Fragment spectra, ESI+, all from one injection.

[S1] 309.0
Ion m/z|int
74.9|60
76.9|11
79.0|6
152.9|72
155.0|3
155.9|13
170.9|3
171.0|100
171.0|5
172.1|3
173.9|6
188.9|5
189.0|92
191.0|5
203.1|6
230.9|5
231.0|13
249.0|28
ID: Reads as inorganic or metal-containing ion. Confidence 0.80. It comes off at 210 s.

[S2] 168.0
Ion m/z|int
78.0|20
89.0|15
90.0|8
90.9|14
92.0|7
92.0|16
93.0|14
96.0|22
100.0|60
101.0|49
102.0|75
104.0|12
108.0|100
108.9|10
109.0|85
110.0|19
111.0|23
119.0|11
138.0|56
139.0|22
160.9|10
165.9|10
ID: Probably not a sample metabolite as such: magnesium adduct ion, MgC5H8N2OS+. Confidence 0.67. It comes off at 240 s.

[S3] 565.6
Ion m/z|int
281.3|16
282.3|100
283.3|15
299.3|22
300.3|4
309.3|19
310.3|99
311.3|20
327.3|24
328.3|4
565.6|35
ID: [M+H]+ of C36H72N2O2; a weak lead is N-[2-(hexadecanoylamino)ethyl]octadecanamide, CCCCCCCCCCCCCCCCCC(=O)NCCNC(=O)CCCCCCCCCCCCCCC or something close to it. This scan alone may not settle the call. Confidence 0.59. It comes off at 341 s.
Structure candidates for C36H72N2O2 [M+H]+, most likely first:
- 0.59 N-[2-(hexadecanoylamino)ethyl]octadecanamide, CCCCCCCCCCCCCCCCCC(=O)NCCNC(=O)CCCCCCCCCCCCCCC
- 0.41 not listed

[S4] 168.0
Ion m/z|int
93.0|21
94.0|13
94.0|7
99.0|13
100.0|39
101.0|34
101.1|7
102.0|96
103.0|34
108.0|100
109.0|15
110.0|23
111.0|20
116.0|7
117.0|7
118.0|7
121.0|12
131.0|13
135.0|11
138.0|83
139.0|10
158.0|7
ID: Probably not a sample metabolite as such: magnesium adduct ion, MgC5H8N2OS+. Confidence 0.67. It comes off at 241 s.

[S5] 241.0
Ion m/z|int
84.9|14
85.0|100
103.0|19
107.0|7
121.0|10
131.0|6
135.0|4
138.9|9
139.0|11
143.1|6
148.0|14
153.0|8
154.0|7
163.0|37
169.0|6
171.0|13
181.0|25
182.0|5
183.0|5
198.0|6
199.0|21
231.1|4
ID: Reads as inorganic or metal-containing ion. This scan alone may not settle the call. Confidence 0.68. It comes off at 225 s.

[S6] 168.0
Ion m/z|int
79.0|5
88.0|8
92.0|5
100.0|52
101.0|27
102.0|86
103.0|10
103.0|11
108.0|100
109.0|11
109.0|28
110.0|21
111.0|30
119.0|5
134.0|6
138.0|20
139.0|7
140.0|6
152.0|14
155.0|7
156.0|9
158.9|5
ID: Probably not a sample metabolite as such: magnesium adduct ion, MgC5H8N2OS+. Confidence 0.67. It comes off at 235 s.

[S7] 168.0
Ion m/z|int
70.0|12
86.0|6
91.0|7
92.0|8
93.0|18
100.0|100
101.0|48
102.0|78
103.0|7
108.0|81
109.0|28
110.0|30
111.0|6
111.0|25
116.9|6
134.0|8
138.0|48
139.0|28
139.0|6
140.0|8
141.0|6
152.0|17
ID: Probably not a sample metabolite as such: magnesium adduct ion, MgC5H8N2OS+. Confidence 0.67. It comes off at 209 s.

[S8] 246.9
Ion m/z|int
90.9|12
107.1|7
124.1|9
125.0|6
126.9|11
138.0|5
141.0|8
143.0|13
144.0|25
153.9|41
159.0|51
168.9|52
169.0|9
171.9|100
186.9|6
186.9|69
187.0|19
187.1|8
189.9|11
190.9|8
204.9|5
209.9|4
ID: Reads as inorganic or metal-containing ion. This scan alone may not settle the call. Confidence 0.67. It comes off at 240 s.

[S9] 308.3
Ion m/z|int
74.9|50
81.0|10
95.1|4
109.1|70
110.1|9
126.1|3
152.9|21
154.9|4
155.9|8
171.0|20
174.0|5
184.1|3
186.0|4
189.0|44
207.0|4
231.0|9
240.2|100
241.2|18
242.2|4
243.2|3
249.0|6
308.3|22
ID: Ion C18H34N3O+, likely [M+H]+ of C18H33N3O; structure open. Confidence 0.76. It comes off at 240 s.
Structure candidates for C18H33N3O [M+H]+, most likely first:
- 0.16 CCCCCCCCCCCC(=O)NCCCn1cccn1 (in silico)
- 0.84 not listed

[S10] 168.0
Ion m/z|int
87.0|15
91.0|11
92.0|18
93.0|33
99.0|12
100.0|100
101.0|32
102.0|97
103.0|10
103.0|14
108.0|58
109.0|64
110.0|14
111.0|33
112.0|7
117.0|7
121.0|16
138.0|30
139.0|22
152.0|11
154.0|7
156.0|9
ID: Probably not a sample metabolite as such: magnesium adduct ion, MgC5H8N2OS+. Confidence 0.67. It comes off at 223 s.

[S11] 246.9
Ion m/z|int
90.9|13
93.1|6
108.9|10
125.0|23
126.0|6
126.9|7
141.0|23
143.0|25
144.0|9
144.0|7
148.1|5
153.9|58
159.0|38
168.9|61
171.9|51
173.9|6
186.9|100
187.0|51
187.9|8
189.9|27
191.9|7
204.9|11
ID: Reads as inorganic or metal-containing ion. Confidence 0.80. It comes off at 223 s.

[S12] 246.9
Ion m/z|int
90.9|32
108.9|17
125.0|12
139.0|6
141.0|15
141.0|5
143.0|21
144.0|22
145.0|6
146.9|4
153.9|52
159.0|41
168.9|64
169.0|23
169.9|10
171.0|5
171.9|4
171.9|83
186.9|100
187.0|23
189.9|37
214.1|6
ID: Reads as inorganic or metal-containing ion. This scan alone may not settle the call. Confidence 0.77. It comes off at 226 s.

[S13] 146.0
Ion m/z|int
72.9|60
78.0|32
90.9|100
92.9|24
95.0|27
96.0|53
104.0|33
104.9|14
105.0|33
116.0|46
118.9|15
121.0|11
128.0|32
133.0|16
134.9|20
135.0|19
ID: Reads as inorganic or metal-containing ion. This scan alone may not settle the call. Confidence 0.65. It comes off at 242 s.

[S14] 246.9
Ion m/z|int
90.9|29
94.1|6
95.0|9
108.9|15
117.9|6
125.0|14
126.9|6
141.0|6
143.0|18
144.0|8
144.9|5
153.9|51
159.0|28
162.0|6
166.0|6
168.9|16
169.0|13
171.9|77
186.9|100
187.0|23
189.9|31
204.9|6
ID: Reads as inorganic or metal-containing ion. This scan alone may not settle the call. Confidence 0.72. It comes off at 238 s.

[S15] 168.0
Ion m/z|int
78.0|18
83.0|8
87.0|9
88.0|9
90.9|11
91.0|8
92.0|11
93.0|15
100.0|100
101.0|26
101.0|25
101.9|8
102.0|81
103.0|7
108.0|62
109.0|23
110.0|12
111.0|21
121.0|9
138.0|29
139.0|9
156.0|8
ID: Probably not a sample metabolite as such: magnesium adduct ion, MgC5H8N2OS+. Confidence 0.67. It comes off at 234 s.

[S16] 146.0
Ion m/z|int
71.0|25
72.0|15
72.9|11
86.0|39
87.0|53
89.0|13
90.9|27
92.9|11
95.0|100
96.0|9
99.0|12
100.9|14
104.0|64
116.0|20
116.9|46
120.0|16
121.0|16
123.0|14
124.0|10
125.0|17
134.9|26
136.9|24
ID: Reads as inorganic or metal-containing ion. This scan alone may not settle the call. Confidence 0.61. It comes off at 230 s.

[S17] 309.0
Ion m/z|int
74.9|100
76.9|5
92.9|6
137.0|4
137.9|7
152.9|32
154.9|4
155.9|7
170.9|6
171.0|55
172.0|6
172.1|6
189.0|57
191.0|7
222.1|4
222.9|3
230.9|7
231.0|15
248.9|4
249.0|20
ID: Reads as inorganic or metal-containing ion. Confidence 0.80. It comes off at 226 s.

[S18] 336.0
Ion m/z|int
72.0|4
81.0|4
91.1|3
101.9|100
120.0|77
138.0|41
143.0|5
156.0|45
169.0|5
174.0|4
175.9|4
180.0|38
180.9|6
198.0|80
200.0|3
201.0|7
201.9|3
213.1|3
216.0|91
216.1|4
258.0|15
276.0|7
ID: Reads as inorganic or metal-containing ion. Confidence 0.80. It comes off at 217 s.

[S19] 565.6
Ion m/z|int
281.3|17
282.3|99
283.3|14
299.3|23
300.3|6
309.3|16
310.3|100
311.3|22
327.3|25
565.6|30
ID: [M+H]+ of C36H72N2O2; a weak lead is N-[2-(hexadecanoylamino)ethyl]octadecanamide, CCCCCCCCCCCCCCCCCC(=O)NCCNC(=O)CCCCCCCCCCCCCCC or something close to it. This scan alone may not settle the call. Confidence 0.50. It comes off at 338 s.
Structure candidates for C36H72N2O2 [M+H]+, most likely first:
- 0.50 N-[2-(hexadecanoylamino)ethyl]octadecanamide, CCCCCCCCCCCCCCCCCC(=O)NCCNC(=O)CCCCCCCCCCCCCCC
- 0.50 not listed

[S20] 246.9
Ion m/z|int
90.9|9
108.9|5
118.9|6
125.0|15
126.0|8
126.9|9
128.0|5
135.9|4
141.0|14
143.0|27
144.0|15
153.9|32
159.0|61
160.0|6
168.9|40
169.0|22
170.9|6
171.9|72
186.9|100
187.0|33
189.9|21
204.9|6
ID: Reads as inorganic or metal-containing ion. This scan alone may not settle the call. Confidence 0.78. It comes off at 224 s.

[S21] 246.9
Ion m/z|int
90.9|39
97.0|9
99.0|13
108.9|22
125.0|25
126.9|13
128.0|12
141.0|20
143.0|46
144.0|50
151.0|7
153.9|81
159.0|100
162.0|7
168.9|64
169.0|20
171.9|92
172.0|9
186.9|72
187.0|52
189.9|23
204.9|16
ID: Reads as inorganic or metal-containing ion. This scan alone may not settle the call. Confidence 0.65. It comes off at 209 s.

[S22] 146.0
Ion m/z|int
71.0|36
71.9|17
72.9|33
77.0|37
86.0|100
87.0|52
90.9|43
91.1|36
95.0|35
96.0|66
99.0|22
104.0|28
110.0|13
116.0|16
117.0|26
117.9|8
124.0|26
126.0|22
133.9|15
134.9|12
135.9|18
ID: Reads as inorganic or metal-containing ion. This scan alone may not settle the call. Confidence 0.60. It comes off at 227 s.

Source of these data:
Instrument: Maxis II HD Bruker q-TOF
Study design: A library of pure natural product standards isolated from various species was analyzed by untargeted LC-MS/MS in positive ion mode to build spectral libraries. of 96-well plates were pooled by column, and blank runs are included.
Run type: standard
Project: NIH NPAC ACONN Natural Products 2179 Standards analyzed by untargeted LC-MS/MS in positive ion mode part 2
